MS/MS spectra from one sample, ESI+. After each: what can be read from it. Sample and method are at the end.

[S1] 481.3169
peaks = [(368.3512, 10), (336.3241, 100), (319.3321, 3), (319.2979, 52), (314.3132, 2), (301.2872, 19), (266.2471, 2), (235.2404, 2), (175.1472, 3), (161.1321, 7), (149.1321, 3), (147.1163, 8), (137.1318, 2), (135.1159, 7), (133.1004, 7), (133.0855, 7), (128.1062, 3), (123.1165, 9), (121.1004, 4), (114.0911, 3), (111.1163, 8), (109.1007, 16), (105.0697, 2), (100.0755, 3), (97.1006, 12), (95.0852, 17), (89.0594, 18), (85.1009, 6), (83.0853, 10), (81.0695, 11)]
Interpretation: By mass alone: 161.1321 C12H17+, 147.1163 C11H15+, 135.1159 C10H15+, 133.1004 C10H13+, 133.0855 C6H13O3+, 123.1165 C9H15+, 111.1163 C8H15+, 109.1007 C8H13+, 97.1006 C7H13+, 95.0852 C7H11+, 89.0594 C4H9O2+, 85.1009 C6H13+, 83.0853 C6H11+, 81.0695 C6H9+. Often a marker: 89.0594 (polyethylene glycol unit); isomers are possible. No formula scored well. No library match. Elutes at 711 s.

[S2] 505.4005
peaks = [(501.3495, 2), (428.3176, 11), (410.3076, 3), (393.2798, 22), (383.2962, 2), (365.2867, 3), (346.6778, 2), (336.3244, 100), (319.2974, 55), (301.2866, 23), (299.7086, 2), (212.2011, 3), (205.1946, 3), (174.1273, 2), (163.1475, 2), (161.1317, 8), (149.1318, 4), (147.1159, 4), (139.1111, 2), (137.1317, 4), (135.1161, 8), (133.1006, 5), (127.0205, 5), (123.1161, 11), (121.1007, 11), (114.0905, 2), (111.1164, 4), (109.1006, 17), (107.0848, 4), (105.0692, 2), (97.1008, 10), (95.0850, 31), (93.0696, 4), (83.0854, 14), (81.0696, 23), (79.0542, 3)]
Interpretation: By mass alone: 161.1317 C12H17+, 135.1161 C10H15+, 123.1161 C9H15+, 121.1007 C9H13+, 109.1006 C8H13+, 97.1008 C7H13+, 95.0850 C7H11+, 83.0854 C6H11+, 81.0696 C6H9+. No formula scored well. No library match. Elutes at 657 s.

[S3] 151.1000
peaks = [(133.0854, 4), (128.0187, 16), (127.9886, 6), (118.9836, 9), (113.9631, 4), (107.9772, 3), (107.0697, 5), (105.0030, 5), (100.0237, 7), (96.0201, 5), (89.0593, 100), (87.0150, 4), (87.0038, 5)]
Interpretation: No formula scored well. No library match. Elutes at 54 s.

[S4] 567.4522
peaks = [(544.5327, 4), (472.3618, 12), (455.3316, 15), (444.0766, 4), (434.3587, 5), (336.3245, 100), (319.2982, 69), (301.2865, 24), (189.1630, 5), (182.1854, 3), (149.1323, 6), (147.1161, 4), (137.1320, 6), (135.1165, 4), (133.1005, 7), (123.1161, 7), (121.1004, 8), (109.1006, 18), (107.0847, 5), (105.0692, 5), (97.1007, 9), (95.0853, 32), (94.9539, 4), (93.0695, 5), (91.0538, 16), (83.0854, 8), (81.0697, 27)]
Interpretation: By mass alone: 149.1323 C11H17+, 137.1320 C10H17+, 133.1005 C10H13+, 123.1161 C9H15+, 121.1004 C9H13+, 109.1006 C8H13+, 107.0847 C8H11+, 97.1007 C7H13+, 95.0853 C7H11+, 91.0538 C7H7+, 83.0854 C6H11+, 81.0697 C6H9+. Often a marker: 91.0538 (benzyl or tropylium); isomers are possible. No formula scored well. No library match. Elutes at 691 s.

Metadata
Source given for the study: environmental samples
Instrument: Q Exactive
Study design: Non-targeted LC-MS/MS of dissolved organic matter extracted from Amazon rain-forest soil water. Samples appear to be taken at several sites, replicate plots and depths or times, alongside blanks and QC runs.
Run details: method: C18 reverse phase, positive mode, Q Exactive; material: soil dissolved organic matter; extract: solid phase extraction (PPL), methanol; setting: Amazon rain-forest soil
Dataset: Soil DOM
Repository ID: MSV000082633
